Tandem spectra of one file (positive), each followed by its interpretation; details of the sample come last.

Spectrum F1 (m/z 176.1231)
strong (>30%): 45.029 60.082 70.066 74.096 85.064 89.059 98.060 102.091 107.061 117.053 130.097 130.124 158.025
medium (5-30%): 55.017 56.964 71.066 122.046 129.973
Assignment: Fragments with one fitting formula: 74.096 C4H12N+, 70.066 C4H8N+. Commonly read as 70.066 (proline immonium), though other structures fit. Elutes at 1.0 min.

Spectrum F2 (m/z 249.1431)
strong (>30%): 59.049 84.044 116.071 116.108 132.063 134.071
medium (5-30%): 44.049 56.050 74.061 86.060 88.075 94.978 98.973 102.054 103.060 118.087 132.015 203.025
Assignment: Fragments with one fitting formula: 116.108 C6H14NO+, 102.054 C4H8NO2+, 88.075 C4H10NO+, 86.060 C4H8NO+, 84.044 C4H6NO+, 59.049 C3H7O+, 56.050 C3H6N+, 44.049 C2H6N+. Commonly read as 84.044 (glutamate or glutamine fragment), though other structures fit. Elutes at 1.0 min.

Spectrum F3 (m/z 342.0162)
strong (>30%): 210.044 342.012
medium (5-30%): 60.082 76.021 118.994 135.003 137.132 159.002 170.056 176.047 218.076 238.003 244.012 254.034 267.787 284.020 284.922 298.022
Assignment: Fragments with one fitting formula: 137.132 C10H17+, 60.082 C3H10N+. Elutes at 1.0 min.

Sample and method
Organism: Homo sapiens
Mass spectrometer: 6545 Q-TOF LC/MS
Sample: dose: 5 uL injection; method: reversed-phase LC
Data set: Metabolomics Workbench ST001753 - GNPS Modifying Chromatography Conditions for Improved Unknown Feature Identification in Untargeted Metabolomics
Keywords: GNPS
Accession: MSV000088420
